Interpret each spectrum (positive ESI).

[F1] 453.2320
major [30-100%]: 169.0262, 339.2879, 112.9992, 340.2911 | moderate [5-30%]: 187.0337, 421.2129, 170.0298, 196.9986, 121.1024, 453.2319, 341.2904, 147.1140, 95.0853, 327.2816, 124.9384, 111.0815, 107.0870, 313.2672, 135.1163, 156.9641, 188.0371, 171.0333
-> Fragments with one fitting formula: 135.1163 C10H15+, 95.0853 C7H11+. It comes off at 10.1 min.

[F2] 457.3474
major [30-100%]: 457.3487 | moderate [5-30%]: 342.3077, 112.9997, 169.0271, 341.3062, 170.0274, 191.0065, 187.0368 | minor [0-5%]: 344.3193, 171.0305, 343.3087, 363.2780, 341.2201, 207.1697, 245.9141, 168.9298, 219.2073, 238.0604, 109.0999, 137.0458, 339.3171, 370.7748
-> Fragments with one fitting formula: 137.0458 C5H5N4O+. It comes off at 10.7 min.

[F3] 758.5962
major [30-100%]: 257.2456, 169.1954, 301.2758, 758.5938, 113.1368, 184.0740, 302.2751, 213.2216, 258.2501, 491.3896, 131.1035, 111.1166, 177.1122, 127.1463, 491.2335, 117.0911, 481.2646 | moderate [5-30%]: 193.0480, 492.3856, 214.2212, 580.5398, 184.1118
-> Fragments with one fitting formula: 169.1954 C12H25+, 117.0911 C6H13O2+, 111.1166 C8H15+. It comes off at 11.2 min.

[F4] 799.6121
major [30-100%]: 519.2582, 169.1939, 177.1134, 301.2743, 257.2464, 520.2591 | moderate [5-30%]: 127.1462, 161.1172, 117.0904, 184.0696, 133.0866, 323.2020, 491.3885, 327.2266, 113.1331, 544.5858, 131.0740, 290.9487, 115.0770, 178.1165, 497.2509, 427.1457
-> Peaks explained: 301.2743 C18H37O3+, 257.2464 C16H33O2+, 169.1939 C12H25+, 161.1172 C8H17O3+. Tentative composition C42H87O13+. Much of the strong signal is not assigned to this ion. It comes off at 11.5 min.

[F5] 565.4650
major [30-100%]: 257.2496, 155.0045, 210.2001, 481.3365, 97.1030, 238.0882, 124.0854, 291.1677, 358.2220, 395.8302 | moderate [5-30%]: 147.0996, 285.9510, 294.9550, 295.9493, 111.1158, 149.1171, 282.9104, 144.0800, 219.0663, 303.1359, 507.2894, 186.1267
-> Fragments with one fitting formula: 149.1171 C7H17O3+, 144.0800 C10H10N+. It comes off at 11.7 min.

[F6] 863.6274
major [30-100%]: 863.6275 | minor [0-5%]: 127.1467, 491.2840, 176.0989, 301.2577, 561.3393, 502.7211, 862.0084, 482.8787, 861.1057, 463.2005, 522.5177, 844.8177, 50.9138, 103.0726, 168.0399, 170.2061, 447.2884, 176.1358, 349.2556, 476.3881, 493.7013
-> Tentative composition C46H88NO13+. What was isolated is the M+1 isotope of that ion. It comes off at 12.7 min.

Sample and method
Organism: Homo sapiens
Instrument: maXis
Preparation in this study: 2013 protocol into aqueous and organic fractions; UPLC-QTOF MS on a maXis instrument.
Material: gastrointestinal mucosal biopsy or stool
Method: aqueous extract, maXis
Title: Human dataset
